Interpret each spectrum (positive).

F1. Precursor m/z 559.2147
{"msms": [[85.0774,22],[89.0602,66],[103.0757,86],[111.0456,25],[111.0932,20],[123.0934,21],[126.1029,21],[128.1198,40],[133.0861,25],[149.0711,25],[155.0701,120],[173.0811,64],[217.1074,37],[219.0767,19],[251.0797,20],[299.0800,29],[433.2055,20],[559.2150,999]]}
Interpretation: Ion C24H40KO12+, likely [M+K]+ of C24H40O12; structure open. This ion alone may not settle the call. Confidence 0.80. RT 4.2 min.
Peak assignments: m/z 89.0602 C4H9O2+; m/z 103.0757 C5H11O2+; m/z 133.0861 C6H13O3+; m/z 173.0811 C8H13O4+; m/z 217.1074 C10H17O5+; m/z 433.2055 C20H33O10+ loss of C4H7KO2; m/z 559.2150 C24H40KO12+ (precursor)

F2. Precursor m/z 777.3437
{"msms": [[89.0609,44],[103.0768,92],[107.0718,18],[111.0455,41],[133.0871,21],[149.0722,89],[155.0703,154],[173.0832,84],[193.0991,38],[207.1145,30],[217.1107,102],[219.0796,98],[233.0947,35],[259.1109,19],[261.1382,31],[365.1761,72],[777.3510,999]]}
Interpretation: Small ions: 133.0871 C6H13O3+, 89.0609 C4H9O2+. Commonly read as 89.0609 (polyethylene glycol unit), though other structures fit. RT 4.3 min.

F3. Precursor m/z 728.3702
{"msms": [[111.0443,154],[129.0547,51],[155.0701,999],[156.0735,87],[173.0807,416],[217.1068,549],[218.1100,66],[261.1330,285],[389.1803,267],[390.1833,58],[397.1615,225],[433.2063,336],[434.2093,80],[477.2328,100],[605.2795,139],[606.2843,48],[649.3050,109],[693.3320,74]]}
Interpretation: Tentative composition C32H58NO17+. Confidence 0.56. RT 4.2 min.
Peak assignments: m/z 111.0443 C6H7O2+; m/z 129.0547 C6H9O3+; m/z 173.0807 C8H13O4+; m/z 217.1068 C10H17O5+; m/z 261.1330 C12H21O6+; m/z 389.1803 C18H29O9+; m/z 397.1615 C30H21O+; m/z 433.2063 C20H33O10+; m/z 477.2328 C22H37O11+; m/z 649.3050 C30H49O15+ loss of C2H9NO2; m/z 693.3320 C32H53O16+ loss of H2O + NH3
Structure candidates for C32H54O17 [M+NH4]+, most likely first: O=C(CCCCC(=O)OCCOCCOC(=O)CCCCC(=O)OCCOCCOC(=O)CCCCC(=O)OCCOCCO)OCCO (in silico), p=0.19; not listed, p=0.81

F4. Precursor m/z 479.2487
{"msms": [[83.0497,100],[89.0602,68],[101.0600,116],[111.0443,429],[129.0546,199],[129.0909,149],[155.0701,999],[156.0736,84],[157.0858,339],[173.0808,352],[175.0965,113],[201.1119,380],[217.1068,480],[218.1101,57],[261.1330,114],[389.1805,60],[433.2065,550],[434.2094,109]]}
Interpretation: Ion C22H39O11+, likely [M+H]+ of C22H38O11; structure open. Confidence 0.79. RT 4.4 min.
Peak assignments: m/z 83.0497 C5H7O+; m/z 89.0602 C4H9O2+; m/z 101.0600 C5H9O2+; m/z 111.0443 C6H7O2+; m/z 129.0546 C6H9O3+; m/z 129.0909 C7H13O2+; m/z 157.0858 C8H13O3+; m/z 173.0808 C8H13O4+; m/z 175.0965 C8H15O4+; m/z 201.1119 C10H17O4+; m/z 217.1068 C10H17O5+; m/z 261.1330 C12H21O6+; m/z 389.1805 C18H29O9+ loss of C4H10O2; m/z 433.2065 C20H33O10+ loss of C2H6O
Structure candidates for C22H38O11 [M+H]+, most likely first: CCOC(=O)CCCCC(=O)OCCOCCOCCOC(=O)CCCCC(=O)OCCO (in silico), p=0.07; CCOC(=O)CCCCC(=O)OCCOCCOC(=O)CCCCC(=O)OCCOCCO (in silico), p=0.03; not listed, p=0.90

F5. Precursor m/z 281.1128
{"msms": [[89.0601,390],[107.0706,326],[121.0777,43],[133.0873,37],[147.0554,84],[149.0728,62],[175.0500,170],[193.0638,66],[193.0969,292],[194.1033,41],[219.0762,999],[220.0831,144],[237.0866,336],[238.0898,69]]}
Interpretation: Ranked ion formulas (unconfirmed): C13H17N2O5+, score 0.64. If right, neutral C13H16N2O5, [M+H]+. If C13H17N2O5+: fragments: 237.0866 C11H13N2O4+, 219.0762 C11H11N2O3+, 193.0969 C10H13N2O2+, 175.0500 C9H7N2O2+, 147.0554 C8H7N2O+, 107.0706 C4H11O3+, 89.0601 C4H9O2+. RT 4.4 min.

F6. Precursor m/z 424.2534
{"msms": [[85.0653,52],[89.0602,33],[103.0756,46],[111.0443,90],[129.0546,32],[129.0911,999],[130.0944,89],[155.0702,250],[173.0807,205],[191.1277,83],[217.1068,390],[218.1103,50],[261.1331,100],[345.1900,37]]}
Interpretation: Ion C19H38NO9+, likely [M+NH4]+ of C19H34O9; structure open. Confidence 0.87. RT 4.4 min.
Peak assignments: m/z 85.0653 C5H9O+; m/z 103.0756 C5H11O2+; m/z 111.0443 C6H7O2+; m/z 129.0911 C7H13O2+; m/z 173.0807 C8H13O4+; m/z 191.1277 C9H19O4+; m/z 217.1068 C10H17O5+; m/z 261.1331 C12H21O6+ loss of C7H17NO3

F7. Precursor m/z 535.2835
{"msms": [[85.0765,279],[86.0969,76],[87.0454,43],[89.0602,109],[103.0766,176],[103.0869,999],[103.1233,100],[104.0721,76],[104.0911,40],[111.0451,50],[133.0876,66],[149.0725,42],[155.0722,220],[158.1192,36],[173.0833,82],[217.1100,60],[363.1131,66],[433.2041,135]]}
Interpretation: Tentative composition C24H43N2O11+. This ion alone may not settle the call. Confidence 0.57. RT 4.4 min.
Peak assignments: m/z 85.0765 C4H9N2+; m/z 86.0969 C5H12N+; m/z 87.0454 C4H7O2+; m/z 89.0602 C4H9O2+; m/z 103.0766 C5H11O2+; m/z 103.0869 C4H11N2O+; m/z 103.1233 C5H15N2+; m/z 111.0451 C6H7O2+

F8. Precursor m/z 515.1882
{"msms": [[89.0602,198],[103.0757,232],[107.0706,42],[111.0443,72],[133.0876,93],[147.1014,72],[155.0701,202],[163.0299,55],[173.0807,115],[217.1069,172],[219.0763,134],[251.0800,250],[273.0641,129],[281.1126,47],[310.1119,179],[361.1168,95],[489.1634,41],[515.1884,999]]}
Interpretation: The ion is C22H36KO11+. This ion alone may not settle the call. RT 4.2 min.

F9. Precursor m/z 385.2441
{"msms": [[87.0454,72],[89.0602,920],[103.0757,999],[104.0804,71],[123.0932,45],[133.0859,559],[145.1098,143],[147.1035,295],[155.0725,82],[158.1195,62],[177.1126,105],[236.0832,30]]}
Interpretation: Tentative composition C17H37O9+. This ion alone may not settle the call. Confidence 0.70. RT 4.3 min.
Peak assignments: m/z 89.0602 C4H9O2+; m/z 103.0757 C5H11O2+; m/z 133.0859 C6H13O3+; m/z 177.1126 C8H17O4+

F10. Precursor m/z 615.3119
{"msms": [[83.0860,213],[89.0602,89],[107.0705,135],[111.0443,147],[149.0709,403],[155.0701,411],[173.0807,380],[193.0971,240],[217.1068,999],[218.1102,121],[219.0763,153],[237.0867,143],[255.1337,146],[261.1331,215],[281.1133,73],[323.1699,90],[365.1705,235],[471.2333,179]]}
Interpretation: Tentative composition C29H47N2O12+. Confidence 0.54. RT 4.2 min.
Peak assignments: m/z 83.0860 C6H11+; m/z 89.0602 C4H9O2+; m/z 107.0705 C4H11O3+; m/z 111.0443 C6H7O2+; m/z 149.0709 C8H9N2O+; m/z 173.0807 C8H13O4+; m/z 193.0971 C10H13N2O2+; m/z 217.1068 C10H17O5+; m/z 219.0763 C11H11N2O3+; m/z 237.0867 C11H13N2O4+; m/z 255.1337 C12H19N2O4+; m/z 261.1331 C12H21O6+; m/z 281.1133 C13H17N2O5+; m/z 323.1699 C14H27O8+; m/z 365.1705 C18H25N2O6+; m/z 471.2333 C22H35N2O9+ loss of C7H12O3

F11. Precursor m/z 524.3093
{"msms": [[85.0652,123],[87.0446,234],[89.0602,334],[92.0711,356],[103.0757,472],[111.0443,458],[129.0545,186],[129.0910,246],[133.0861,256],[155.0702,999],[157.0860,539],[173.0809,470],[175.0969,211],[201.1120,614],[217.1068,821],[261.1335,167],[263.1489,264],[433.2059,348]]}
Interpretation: Tentative composition C24H46NO11+. Confidence 0.54. RT 4.3 min.
Peak assignments: m/z 85.0652 C5H9O+; m/z 87.0446 C4H7O2+; m/z 89.0602 C4H9O2+; m/z 103.0757 C5H11O2+; m/z 111.0443 C6H7O2+; m/z 129.0545 C6H9O3+; m/z 129.0910 C7H13O2+; m/z 133.0861 C6H13O3+; m/z 157.0860 C8H13O3+; m/z 173.0809 C8H13O4+; m/z 175.0969 C8H15O4+; m/z 201.1120 C10H17O4+; m/z 217.1068 C10H17O5+; m/z 261.1335 C12H21O6+; m/z 263.1489 C12H23O6+

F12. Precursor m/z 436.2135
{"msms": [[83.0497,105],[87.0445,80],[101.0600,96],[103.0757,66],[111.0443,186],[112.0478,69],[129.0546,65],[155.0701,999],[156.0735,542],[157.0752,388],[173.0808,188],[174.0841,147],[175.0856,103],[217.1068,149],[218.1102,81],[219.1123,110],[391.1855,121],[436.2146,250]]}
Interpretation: Reads as magnesium adduct ion (MgC16H34N3O9+). Confidence 0.76. RT 4.3 min.

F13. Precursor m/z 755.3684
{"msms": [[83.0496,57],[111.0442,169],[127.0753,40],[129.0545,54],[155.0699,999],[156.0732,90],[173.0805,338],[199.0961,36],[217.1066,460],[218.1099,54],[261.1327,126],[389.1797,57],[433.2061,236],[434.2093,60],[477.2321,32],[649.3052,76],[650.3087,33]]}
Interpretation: Ion C34H59O18+, likely [M+H]+ of C34H58O18; structure open. Confidence 0.72. RT 4.2 min.
Peak assignments: m/z 83.0496 C5H7O+; m/z 111.0442 C6H7O2+; m/z 129.0545 C6H9O3+; m/z 173.0805 C8H13O4+; m/z 217.1066 C10H17O5+; m/z 261.1327 C12H21O6+; m/z 389.1797 C18H29O9+; m/z 433.2061 C20H33O10+; m/z 649.3052 C30H49O15+ loss of C4H10O3

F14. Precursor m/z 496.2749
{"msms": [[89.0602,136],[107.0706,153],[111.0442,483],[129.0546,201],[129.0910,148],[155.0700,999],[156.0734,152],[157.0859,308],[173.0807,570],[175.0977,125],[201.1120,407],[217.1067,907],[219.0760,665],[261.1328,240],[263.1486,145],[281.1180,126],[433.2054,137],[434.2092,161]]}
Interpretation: Tentative composition C22H42NO11+. Confidence 0.55. RT 4.4 min.
Peak assignments: m/z 89.0602 C4H9O2+; m/z 107.0706 C4H11O3+; m/z 111.0442 C6H7O2+; m/z 129.0546 C6H9O3+; m/z 129.0910 C7H13O2+; m/z 157.0859 C8H13O3+; m/z 173.0807 C8H13O4+; m/z 175.0977 C8H15O4+; m/z 201.1120 C10H17O4+; m/z 217.1067 C10H17O5+; m/z 261.1328 C12H21O6+; m/z 263.1486 C12H23O6+; m/z 433.2054 C20H33O10+ loss of C2H9NO

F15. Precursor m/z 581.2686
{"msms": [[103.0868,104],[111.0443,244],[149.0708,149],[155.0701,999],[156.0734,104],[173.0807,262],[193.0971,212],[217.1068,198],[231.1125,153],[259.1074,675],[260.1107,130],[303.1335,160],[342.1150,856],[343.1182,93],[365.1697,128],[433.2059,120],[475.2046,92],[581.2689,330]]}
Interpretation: Ranked ion formulas (unconfirmed): C28H41N2O11+, score 0.58. If right, neutral C28H40N2O11, [M+H]+. If C28H41N2O11+: peaks explained: 433.2059 C20H33O10+, 365.1697 C18H25N2O6+, 303.1335 C16H19N2O4+, 259.1074 C14H15N2O3+, 231.1125 C13H15N2O2+, 217.1068 C10H17O5+, 193.0971 C10H13N2O2+, 173.0807 C8H13O4+, 149.0708 C8H9N2O+, 111.0443 C6H7O2+, 103.0868 C4H11N2O+. RT 4.3 min.

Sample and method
Source: Homo sapiens
MS platform: Q Exactive
Preparation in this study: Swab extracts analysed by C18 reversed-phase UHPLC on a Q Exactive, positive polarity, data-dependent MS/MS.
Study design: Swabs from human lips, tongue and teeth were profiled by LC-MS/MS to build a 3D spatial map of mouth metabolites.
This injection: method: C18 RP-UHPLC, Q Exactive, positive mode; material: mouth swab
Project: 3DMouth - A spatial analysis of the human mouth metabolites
